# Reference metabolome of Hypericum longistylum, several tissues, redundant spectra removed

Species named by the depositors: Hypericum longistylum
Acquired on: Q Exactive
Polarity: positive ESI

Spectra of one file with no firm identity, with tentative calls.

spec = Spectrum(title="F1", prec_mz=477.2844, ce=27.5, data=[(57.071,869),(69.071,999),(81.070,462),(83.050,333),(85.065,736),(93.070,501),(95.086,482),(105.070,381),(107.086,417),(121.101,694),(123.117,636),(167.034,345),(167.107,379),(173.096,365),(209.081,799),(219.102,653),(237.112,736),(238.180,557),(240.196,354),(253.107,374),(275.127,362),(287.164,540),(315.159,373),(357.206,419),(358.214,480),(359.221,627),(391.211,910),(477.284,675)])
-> C27H41O7+; most likely C27H40O7 as [M+H]+. No structure assigned. Confidence 0.84.
Assigned peaks: 477.284 = C27H41O7+ precursor | 391.211 = C22H31O6+ loss of C5H10O | 359.221 = C22H31O4+ | 358.214 = C22H30O4+• | 357.206 = C22H29O4+ | 315.159 = C19H23O4+ | 287.164 = C18H23O3+ | 275.127 = C16H19O4+ | 253.107 = C13H17O5+ | 237.112 = C13H17O4+ | 219.102 = C13H15O3+ | 209.081 = C11H13O4+ | 173.096 = C12H13O+ | 167.107 = C10H15O2+ | 167.034 = C8H7O4+ | 123.117 = C9H15+ | 121.101 = C9H13+ | 107.086 = C8H11+ | 105.070 = C8H9+ | 95.086 = C7H11+ | 93.070 = C7H9+ | 85.065 = C5H9O+ | 83.050 = C5H7O+ | 81.070 = C6H9+ | 69.071 = C5H9+ | 57.071 = C4H9+

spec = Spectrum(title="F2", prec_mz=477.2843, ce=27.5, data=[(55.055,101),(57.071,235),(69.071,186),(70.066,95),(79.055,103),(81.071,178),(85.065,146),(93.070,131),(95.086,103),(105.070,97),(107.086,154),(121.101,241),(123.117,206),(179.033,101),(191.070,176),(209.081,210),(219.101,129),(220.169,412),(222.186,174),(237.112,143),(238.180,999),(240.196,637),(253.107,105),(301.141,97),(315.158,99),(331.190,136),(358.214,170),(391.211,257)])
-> C27H41O7+; most likely C27H40O7 as [M+H]+. No structure assigned. Confidence 0.84.
Assigned peaks: 391.211 = C22H31O6+ loss of C5H10O | 358.214 = C22H30O4+• | 331.190 = C20H27O4+ | 315.158 = C19H23O4+ | 253.107 = C13H17O5+ | 237.112 = C13H17O4+ | 219.101 = C13H15O3+ | 209.081 = C11H13O4+ | 191.070 = C11H11O3+ | 179.033 = C9H7O4+ | 123.117 = C9H15+ | 121.101 = C9H13+ | 107.086 = C8H11+ | 105.070 = C8H9+ | 95.086 = C7H11+ | 93.070 = C7H9+ | 85.065 = C5H9O+ | 81.071 = C6H9+ | 79.055 = C6H7+ | 69.071 = C5H9+ | 57.071 = C4H9+ | 55.055 = C4H7+

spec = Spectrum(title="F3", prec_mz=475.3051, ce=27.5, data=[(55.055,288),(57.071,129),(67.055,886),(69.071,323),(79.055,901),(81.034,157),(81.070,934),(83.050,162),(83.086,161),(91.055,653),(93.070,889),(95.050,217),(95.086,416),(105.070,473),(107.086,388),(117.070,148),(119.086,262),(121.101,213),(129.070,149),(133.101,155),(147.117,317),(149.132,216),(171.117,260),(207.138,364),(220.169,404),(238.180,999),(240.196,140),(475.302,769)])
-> Low-mass fragments fit 171.117 C13H15+, 149.132 C11H17+, 147.117 C11H15+, 133.101 C10H13+, 129.070 C10H9+, 121.101 C9H13+, 119.086 C9H11+, 117.070 C9H9+, 107.086 C8H11+, 105.070 C8H9+, 95.086 C7H11+, 95.050 C6H7O+, 93.070 C7H9+, 91.055 C7H7+, 83.086 C6H11+, 83.050 C5H7O+, 81.070 C6H9+, 81.034 C5H5O+, 79.055 C6H7+, 69.071 C5H9+, 67.055 C5H7+. Often a marker: 91.055 (benzyl or tropylium); isomers are possible.

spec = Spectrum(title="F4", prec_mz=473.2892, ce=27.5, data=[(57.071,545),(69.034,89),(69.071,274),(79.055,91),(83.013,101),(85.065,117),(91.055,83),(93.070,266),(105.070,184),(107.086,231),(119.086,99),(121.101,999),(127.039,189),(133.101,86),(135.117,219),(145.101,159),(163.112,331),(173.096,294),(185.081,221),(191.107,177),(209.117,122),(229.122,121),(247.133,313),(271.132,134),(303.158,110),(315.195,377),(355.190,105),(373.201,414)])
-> C28H41O6+; most likely C28H40O6 as [M+H]+. No structure assigned. Confidence 0.82.
Assigned peaks: 373.201 = C22H29O5+ | 355.190 = C22H27O4+ | 315.195 = C20H27O3+ | 303.158 = C18H23O4+ | 271.132 = C17H19O3+ | 247.133 = C15H19O3+ | 229.122 = C15H17O2+ | 209.117 = C12H17O3+ | 191.107 = C12H15O2+ | 185.081 = C9H13O4+ | 173.096 = C12H13O+ | 163.112 = C11H15O+ | 145.101 = C11H13+ | 135.117 = C10H15+ | 133.101 = C10H13+ | 127.039 = C6H7O3+ | 121.101 = C9H13+ | 119.086 = C9H11+ | 107.086 = C8H11+ | 105.070 = C8H9+ | 93.070 = C7H9+ | 91.055 = C7H7+ | 85.065 = C5H9O+ | 83.013 = C4H3O2+ | 79.055 = C6H7+ | 69.071 = C5H9+ | 69.034 = C4H5O+ | 57.071 = C4H9+

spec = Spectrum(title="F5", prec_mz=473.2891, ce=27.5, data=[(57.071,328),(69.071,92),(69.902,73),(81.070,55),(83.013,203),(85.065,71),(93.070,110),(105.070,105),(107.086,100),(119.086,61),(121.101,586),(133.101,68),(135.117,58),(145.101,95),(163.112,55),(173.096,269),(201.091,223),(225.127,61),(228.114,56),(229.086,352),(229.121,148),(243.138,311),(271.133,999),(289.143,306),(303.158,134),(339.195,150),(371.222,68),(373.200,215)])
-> Tentative composition C28H41O6+. Confidence 0.60.
Assigned peaks: 373.200 = C22H29O5+ | 371.222 = C23H31O4+ | 339.195 = C22H27O3+ | 289.143 = C17H21O4+ | 271.133 = C17H19O3+ | 243.138 = C16H19O2+ | 229.086 = C14H13O3+ | 225.127 = C16H17O+ | 201.091 = C13H13O2+ | 173.096 = C12H13O+ | 163.112 = C11H15O+ | 145.101 = C11H13+ | 135.117 = C10H15+ | 133.101 = C10H13+ | 121.101 = C9H13+ | 119.086 = C9H11+ | 107.086 = C8H11+ | 105.070 = C8H9+ | 93.070 = C7H9+ | 85.065 = C5H9O+ | 83.013 = C4H3O2+ | 81.070 = C6H9+ | 69.071 = C5H9+ | 57.071 = C4H9+

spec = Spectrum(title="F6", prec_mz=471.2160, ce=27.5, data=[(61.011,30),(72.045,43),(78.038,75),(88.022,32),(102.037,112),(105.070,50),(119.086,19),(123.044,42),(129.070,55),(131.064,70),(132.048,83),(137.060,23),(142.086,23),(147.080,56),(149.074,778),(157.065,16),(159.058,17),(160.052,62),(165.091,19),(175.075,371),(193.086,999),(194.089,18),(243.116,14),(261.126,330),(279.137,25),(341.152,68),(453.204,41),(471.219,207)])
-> Candidate ion formulas, none certain: C22H35N2O7S+ 0.63. The first would be C22H34N2O7S as [M+H]+. Assuming C22H35N2O7S+: peaks explained: 453.204 C22H33N2O6S+, 341.152 C16H25N2O4S+, 261.126 C11H21N2O3S+, 193.086 C11H13O3+, 175.075 C11H11O2+, 149.074 C5H13N2OS+, 147.080 C10H11O+, 132.048 C5H10NOS+, 131.064 C5H11N2S+, 129.070 C10H9+, 123.044 C7H7O2+, 105.070 C8H9+, 102.037 C4H8NS+, 78.038 C2H8NS+, 72.045 C3H6NO+.

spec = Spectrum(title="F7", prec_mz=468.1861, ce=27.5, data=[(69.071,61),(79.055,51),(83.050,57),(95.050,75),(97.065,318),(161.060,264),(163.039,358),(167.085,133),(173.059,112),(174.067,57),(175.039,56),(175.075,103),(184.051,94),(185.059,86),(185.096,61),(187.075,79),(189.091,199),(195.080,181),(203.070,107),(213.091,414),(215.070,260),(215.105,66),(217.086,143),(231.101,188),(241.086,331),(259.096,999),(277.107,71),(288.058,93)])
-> C22H30NO10+; most likely C22H26O10 as [M+NH4]+. No structure assigned. Confidence 0.80.
Assigned peaks: 277.107 = C15H17O5+ | 259.096 = C15H15O4+ | 241.086 = C15H13O3+ | 231.101 = C14H15O3+ | 217.086 = C13H13O3+ | 215.070 = C13H11O3+ | 213.091 = C14H13O2+ | 203.070 = C12H11O3+ | 195.080 = C14H11O+ | 189.091 = C12H13O2+ | 187.075 = C12H11O2+ | 185.096 = C13H13O+ | 185.059 = C12H9O2+ | 175.075 = C11H11O2+ | 175.039 = C10H7O3+ | 173.059 = C11H9O2+ | 167.085 = C13H11+ | 163.039 = C9H7O3+ | 161.060 = C10H9O2+ | 97.065 = C6H9O+ | 95.050 = C6H7O+ | 83.050 = C5H7O+ | 79.055 = C6H7+ | 69.071 = C5H9+

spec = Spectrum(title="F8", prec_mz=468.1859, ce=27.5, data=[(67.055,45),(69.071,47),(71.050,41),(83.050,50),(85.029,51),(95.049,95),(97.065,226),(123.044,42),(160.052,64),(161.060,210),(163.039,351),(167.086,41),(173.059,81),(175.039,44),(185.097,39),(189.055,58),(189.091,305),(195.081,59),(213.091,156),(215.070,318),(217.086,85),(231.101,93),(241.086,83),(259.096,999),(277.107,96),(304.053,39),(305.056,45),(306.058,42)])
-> Tentative composition C22H30NO10+. Confidence 0.83.
Assigned peaks: 277.107 = C15H17O5+ | 259.096 = C15H15O4+ | 241.086 = C15H13O3+ | 231.101 = C14H15O3+ | 217.086 = C13H13O3+ | 215.070 = C13H11O3+ | 213.091 = C14H13O2+ | 195.081 = C14H11O+ | 189.091 = C12H13O2+ | 189.055 = C11H9O3+ | 175.039 = C10H7O3+ | 173.059 = C11H9O2+ | 167.086 = C13H11+ | 163.039 = C9H7O3+ | 161.060 = C10H9O2+ | 123.044 = C7H7O2+ | 97.065 = C6H9O+ | 95.049 = C6H7O+ | 85.029 = C4H5O2+ | 83.050 = C5H7O+ | 71.050 = C4H7O+ | 69.071 = C5H9+ | 67.055 = C5H7+

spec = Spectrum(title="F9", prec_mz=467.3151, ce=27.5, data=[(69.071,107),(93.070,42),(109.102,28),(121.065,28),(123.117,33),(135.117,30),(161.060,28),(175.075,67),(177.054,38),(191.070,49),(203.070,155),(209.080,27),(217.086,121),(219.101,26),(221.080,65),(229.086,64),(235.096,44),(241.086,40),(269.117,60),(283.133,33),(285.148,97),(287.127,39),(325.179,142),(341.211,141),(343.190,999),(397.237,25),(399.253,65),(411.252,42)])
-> C30H43O4+; most likely C30H42O4 as [M+H]+. No structure assigned. Confidence 0.78.
Assigned peaks: 411.252 = C26H35O4+ loss of C4H8 | 399.253 = C25H35O4+ loss of C5H8 | 343.190 = C21H27O4+ | 341.211 = C22H29O3+ | 325.179 = C21H25O3+ | 285.148 = C18H21O3+ | 269.117 = C17H17O3+ | 241.086 = C15H13O3+ | 235.096 = C13H15O4+ | 229.086 = C14H13O3+ | 221.080 = C12H13O4+ | 217.086 = C13H13O3+ | 203.070 = C12H11O3+ | 191.070 = C11H11O3+ | 175.075 = C11H11O2+ | 93.070 = C7H9+ | 69.071 = C5H9+

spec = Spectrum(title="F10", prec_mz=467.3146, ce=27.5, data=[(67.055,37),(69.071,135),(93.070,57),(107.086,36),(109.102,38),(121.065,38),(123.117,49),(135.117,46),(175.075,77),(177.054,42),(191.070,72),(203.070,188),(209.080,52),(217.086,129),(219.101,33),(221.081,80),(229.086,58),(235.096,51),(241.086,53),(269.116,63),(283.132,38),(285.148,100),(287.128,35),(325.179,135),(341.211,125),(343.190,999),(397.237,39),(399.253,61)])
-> C30H43O4+; most likely C30H42O4 as [M+H]+. No structure assigned. Confidence 0.78.
Assigned peaks: 399.253 = C25H35O4+ loss of C5H8 | 343.190 = C21H27O4+ | 341.211 = C22H29O3+ | 325.179 = C21H25O3+ | 285.148 = C18H21O3+ | 269.116 = C17H17O3+ | 241.086 = C15H13O3+ | 235.096 = C13H15O4+ | 229.086 = C14H13O3+ | 221.081 = C12H13O4+ | 217.086 = C13H13O3+ | 209.080 = C11H13O4+ | 203.070 = C12H11O3+ | 191.070 = C11H11O3+ | 177.054 = C10H9O3+ | 175.075 = C11H11O2+ | 135.117 = C10H15+ | 123.117 = C9H15+ | 93.070 = C7H9+ | 69.071 = C5H9+

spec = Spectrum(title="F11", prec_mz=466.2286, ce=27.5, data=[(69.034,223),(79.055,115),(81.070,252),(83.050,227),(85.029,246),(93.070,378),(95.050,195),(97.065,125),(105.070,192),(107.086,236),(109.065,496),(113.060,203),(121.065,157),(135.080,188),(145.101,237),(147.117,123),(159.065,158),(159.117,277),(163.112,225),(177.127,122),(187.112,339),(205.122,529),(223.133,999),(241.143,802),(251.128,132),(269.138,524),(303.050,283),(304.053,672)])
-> Low-mass fragments fit 159.117 C12H15+, 147.117 C11H15+, 145.101 C11H13+, 135.080 C9H11O+, 121.065 C8H9O+, 113.060 C6H9O2+, 109.065 C7H9O+, 107.086 C8H11+, 105.070 C8H9+, 97.065 C6H9O+, 95.050 C6H7O+, 93.070 C7H9+, 85.029 C4H5O2+, 83.050 C5H7O+, 81.070 C6H9+, 79.055 C6H7+, 69.034 C4H5O+.

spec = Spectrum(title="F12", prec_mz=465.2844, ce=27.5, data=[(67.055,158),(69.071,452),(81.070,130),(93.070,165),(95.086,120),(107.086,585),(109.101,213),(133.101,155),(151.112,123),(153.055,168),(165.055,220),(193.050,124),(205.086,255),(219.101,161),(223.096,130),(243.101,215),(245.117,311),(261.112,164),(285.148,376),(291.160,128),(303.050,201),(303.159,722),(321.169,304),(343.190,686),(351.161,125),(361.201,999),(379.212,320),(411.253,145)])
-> Tentative composition C26H41O7+. Confidence 0.81.
Assigned peaks: 411.253 = C26H35O4+ loss of 3 H2O | 379.212 = C21H31O6+ loss of C5H10O | 361.201 = C21H29O5+ | 321.169 = C18H25O5+ | 303.159 = C18H23O4+ | 291.160 = C17H23O4+ | 261.112 = C15H17O4+ | 245.117 = C15H17O3+ | 243.101 = C15H15O3+ | 223.096 = C12H15O4+ | 219.101 = C13H15O3+ | 205.086 = C12H13O3+ | 193.050 = C10H9O4+ | 165.055 = C9H9O3+ | 153.055 = C8H9O3+ | 151.112 = C10H15O+ | 133.101 = C10H13+ | 109.101 = C8H13+ | 107.086 = C8H11+ | 95.086 = C7H11+ | 93.070 = C7H9+ | 81.070 = C6H9+ | 69.071 = C5H9+ | 67.055 = C5H7+

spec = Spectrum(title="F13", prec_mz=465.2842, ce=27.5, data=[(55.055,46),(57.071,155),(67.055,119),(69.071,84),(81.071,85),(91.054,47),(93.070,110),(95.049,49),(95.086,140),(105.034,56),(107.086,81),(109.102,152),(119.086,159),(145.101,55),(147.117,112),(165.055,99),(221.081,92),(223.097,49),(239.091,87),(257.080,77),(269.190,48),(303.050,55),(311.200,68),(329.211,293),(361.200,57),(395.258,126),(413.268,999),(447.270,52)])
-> Tentative composition C26H41O7+. Confidence 0.63.
Assigned peaks: 329.211 = C21H29O3+ | 269.190 = C19H25O+ | 239.091 = C12H15O5+ | 223.097 = C12H15O4+ | 221.081 = C12H13O4+ | 165.055 = C9H9O3+ | 147.117 = C11H15+ | 145.101 = C11H13+ | 119.086 = C9H11+ | 109.102 = C8H13+ | 107.086 = C8H11+ | 105.034 = C7H5O+ | 95.086 = C7H11+ | 95.049 = C6H7O+ | 93.070 = C7H9+ | 91.054 = C7H7+ | 81.071 = C6H9+ | 69.071 = C5H9+ | 67.055 = C5H7+ | 57.071 = C4H9+ | 55.055 = C4H7+

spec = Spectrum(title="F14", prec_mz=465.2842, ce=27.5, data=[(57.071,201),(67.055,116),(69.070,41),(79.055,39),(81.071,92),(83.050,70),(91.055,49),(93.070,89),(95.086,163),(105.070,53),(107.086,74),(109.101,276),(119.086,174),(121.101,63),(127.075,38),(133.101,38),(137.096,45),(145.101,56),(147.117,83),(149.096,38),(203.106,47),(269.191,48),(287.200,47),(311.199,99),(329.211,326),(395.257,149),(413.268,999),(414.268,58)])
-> Tentative composition C26H41O7+. Confidence 0.63.
Assigned peaks: 329.211 = C21H29O3+ | 287.200 = C19H27O2+ | 269.191 = C19H25O+ | 203.106 = C13H15O2+ | 147.117 = C11H15+ | 145.101 = C11H13+ | 137.096 = C9H13O+ | 121.101 = C9H13+ | 119.086 = C9H11+ | 109.101 = C8H13+ | 107.086 = C8H11+ | 105.070 = C8H9+ | 95.086 = C7H11+ | 93.070 = C7H9+ | 91.055 = C7H7+ | 83.050 = C5H7O+ | 81.071 = C6H9+ | 69.070 = C5H9+ | 67.055 = C5H7+ | 57.071 = C4H9+

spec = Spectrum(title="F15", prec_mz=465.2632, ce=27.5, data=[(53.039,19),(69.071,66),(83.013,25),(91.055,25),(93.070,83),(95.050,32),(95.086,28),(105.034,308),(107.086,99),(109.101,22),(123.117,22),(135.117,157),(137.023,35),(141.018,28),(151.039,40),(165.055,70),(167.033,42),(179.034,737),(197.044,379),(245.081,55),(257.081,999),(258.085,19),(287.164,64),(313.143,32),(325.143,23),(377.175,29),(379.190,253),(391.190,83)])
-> C29H37O5+; most likely C29H36O5 as [M+H]+. No structure assigned. Confidence 0.75.
Assigned peaks: 391.190 = C25H27O4+ loss of C4H10O | 379.190 = C24H27O4+ loss of C5H10O | 287.164 = C18H23O3+ | 257.081 = C15H13O4+ | 245.081 = C14H13O4+ | 197.044 = C9H9O5+ | 179.034 = C9H7O4+ | 167.033 = C8H7O4+ | 165.055 = C9H9O3+ | 151.039 = C8H7O3+ | 135.117 = C10H15+ | 107.086 = C8H11+ | 105.034 = C7H5O+ | 93.070 = C7H9+ | 69.071 = C5H9+
